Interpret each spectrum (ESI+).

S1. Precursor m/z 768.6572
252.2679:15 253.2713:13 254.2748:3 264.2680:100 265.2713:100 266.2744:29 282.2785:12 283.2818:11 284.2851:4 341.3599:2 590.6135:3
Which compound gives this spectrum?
Best ion formula, uncertain: C46H88NO7+. The selected precursor is its M+2 isotope peak. Eluted at 61.2 min.

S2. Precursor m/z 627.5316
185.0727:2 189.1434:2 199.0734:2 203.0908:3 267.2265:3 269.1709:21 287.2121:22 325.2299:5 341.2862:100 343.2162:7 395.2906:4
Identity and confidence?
Composition C41H71O4+; not identified further. This scan alone may not settle the call. Eluted at 61.5 min.

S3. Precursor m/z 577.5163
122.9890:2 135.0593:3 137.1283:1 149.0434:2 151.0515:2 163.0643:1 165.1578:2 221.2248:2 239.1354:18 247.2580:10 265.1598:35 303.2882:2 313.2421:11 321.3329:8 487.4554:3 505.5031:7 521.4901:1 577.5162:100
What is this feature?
Composition C37H69O4+; not identified further. This scan alone may not settle the call. Eluted at 61.1 min.

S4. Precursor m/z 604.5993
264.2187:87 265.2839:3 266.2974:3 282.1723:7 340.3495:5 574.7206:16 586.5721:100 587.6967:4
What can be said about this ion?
Best ion formula, uncertain: C40H78NO2+. This scan alone may not settle the call. Eluted at 61.1 min.

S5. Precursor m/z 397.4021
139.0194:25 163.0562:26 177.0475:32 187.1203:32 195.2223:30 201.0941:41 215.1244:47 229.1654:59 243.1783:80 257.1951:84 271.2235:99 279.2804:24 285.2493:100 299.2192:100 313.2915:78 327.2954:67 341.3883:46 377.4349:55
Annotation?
Best ion formula, uncertain: C26H53O2+. Much of the strong signal is not assigned to this ion. Eluted at 61.1 min.

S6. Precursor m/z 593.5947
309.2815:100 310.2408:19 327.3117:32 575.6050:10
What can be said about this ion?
Composition C38H77N2O2+; not identified further. This scan alone may not settle the call. Eluted at 62.6 min.

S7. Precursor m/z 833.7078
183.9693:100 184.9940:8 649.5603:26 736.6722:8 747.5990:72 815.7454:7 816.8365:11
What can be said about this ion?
Best ion formula, uncertain: C47H98N2O7P+. This scan alone may not settle the call. Eluted at 61.4 min.

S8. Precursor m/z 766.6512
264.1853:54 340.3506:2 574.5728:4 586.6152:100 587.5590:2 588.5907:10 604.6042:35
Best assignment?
Best ion formula, uncertain: C46H88NO7+. Eluted at 61.0 min.

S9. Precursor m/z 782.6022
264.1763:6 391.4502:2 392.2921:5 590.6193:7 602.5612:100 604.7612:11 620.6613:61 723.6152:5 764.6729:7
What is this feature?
Best ion formula, uncertain: C45H85NO7P+. Eluted at 61.5 min.

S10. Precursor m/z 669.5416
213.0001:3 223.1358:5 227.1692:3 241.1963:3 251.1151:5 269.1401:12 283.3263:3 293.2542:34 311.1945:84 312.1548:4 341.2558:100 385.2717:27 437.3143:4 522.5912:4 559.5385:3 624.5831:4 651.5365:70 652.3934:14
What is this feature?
Composition C43H73O5+; not identified further. This scan alone may not settle the call. Much of the strong signal is not assigned to this ion. Eluted at 61.0 min.

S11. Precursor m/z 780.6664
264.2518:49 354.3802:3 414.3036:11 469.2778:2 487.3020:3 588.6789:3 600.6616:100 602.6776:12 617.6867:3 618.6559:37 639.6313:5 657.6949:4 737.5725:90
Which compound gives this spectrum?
Composition C47H90NO7+; not identified further. This scan alone may not settle the call. Eluted at 62.3 min.

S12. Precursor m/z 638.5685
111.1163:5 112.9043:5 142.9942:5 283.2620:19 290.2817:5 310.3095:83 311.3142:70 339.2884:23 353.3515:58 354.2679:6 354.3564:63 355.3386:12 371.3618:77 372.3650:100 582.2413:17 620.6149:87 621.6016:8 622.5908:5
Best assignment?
Best ion formula, uncertain: C39H76NO5+. Eluted at 61.4 min.

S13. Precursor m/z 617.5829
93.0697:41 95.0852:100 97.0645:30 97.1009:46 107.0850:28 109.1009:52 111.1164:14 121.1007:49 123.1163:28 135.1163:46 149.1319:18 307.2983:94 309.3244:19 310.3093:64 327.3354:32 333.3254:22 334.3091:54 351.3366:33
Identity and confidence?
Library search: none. No confident formula. Low-mass fragments fit 135.1163 C10H15+, 121.1007 C9H13+, 109.1009 C8H13+, 107.0850 C8H11+, 97.1009 C7H13+, 97.0645 C6H9O+, 95.0852 C7H11+, 93.0697 C7H9+. Eluted at 62.5 min.

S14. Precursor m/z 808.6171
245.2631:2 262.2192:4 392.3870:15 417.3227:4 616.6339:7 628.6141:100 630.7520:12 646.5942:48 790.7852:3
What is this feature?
Best ion formula, uncertain: C47H87NO7P+. This scan alone may not settle the call. Eluted at 61.6 min.

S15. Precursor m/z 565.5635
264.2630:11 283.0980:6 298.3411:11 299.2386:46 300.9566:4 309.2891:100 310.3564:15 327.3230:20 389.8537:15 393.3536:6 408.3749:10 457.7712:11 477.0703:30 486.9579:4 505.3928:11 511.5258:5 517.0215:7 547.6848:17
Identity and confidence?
Composition C36H73N2O2+; not identified further. This scan alone may not settle the call. Eluted at 62.4 min.

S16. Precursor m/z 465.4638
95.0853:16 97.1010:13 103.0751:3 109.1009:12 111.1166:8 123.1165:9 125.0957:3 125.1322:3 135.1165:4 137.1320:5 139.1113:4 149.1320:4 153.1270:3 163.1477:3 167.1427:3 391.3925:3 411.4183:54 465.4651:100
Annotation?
Best ion formula, uncertain: C31H61O2+. This ion alone may not settle the call. Eluted at 62.5 min.

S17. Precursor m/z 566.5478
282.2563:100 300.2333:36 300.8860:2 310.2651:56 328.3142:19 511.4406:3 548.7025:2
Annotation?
Best ion formula, uncertain: C36H72NO3+. Eluted at 61.6 min.

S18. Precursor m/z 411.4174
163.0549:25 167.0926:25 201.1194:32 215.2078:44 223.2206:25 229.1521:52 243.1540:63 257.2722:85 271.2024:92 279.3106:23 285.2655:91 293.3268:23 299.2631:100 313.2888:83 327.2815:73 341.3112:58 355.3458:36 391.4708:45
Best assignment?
Best ion formula, uncertain: C27H55O2+. This scan alone may not settle the call. Much of the strong signal is not assigned to this ion. Eluted at 62.6 min.

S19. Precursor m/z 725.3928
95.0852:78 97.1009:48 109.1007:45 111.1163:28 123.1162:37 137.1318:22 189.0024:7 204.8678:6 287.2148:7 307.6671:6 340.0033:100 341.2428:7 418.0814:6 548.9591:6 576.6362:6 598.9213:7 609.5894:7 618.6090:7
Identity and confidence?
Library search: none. No confident formula. Low-mass fragments fit 137.1318 C10H17+, 123.1162 C9H15+, 111.1163 C8H15+, 109.1007 C8H13+, 97.1009 C7H13+, 95.0852 C7H11+. Eluted at 62.2 min.

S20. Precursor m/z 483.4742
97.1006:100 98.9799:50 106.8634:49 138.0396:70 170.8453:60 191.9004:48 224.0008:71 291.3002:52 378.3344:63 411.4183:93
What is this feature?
Best ion formula, uncertain: C31H63O3+. Eluted at 62.5 min.

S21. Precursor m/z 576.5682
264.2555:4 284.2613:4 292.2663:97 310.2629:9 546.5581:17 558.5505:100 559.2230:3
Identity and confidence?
Best ion formula, uncertain: C38H74NO2+. This ion alone may not settle the call. Eluted at 61.3 min.

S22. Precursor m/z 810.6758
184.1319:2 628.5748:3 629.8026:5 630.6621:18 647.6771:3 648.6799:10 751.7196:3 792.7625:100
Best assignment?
Best ion formula, uncertain: C48H92NO8+. This scan alone may not settle the call. Much of the strong signal is not assigned to this ion. Eluted at 61.1 min.

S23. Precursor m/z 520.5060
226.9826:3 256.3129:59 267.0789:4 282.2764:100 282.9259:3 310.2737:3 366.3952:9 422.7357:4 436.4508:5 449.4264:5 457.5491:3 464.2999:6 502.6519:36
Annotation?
Best ion formula, uncertain: C34H66NO2+. Eluted at 62.4 min.

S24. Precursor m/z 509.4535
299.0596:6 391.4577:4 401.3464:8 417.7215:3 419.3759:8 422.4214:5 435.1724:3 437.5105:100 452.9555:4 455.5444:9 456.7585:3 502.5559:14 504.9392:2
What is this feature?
Best ion formula, uncertain: C32H61O4+. This scan alone may not settle the call. Much of the strong signal is not assigned to this ion. Eluted at 62.1 min.

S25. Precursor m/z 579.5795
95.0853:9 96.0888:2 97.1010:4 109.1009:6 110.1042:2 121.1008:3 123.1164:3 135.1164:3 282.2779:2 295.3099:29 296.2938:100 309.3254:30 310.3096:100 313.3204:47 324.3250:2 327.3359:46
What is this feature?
[M+H]+ of C37H74N2O2; probably N-[2-(heptadecanoylamino)ethyl]octadecanamide, CCCCCCCCCCCCCCCCCC(=O)NCCNC(=O)CCCCCCCCCCCCCCCC or a near isomer. Eluted at 61.1 min.
Chance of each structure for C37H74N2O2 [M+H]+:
N-[2-(heptadecanoylamino)ethyl]octadecanamide, CCCCCCCCCCCCCCCCCC(=O)NCCNC(=O)CCCCCCCCCCCCCCCC: 74%
other: 26%

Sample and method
Species: Mus musculus
Mass spectrometer: LTQ Orbitrap Velos
Preparation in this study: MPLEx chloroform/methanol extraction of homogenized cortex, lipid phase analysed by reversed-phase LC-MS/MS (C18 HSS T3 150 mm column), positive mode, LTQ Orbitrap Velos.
Time: 4 days
Extract: MPLEx chloroform/methanol, lipid phase
Treatment: wild-type West Nile virus
Strain: C57BL/6J
Material: brain cortex
Method: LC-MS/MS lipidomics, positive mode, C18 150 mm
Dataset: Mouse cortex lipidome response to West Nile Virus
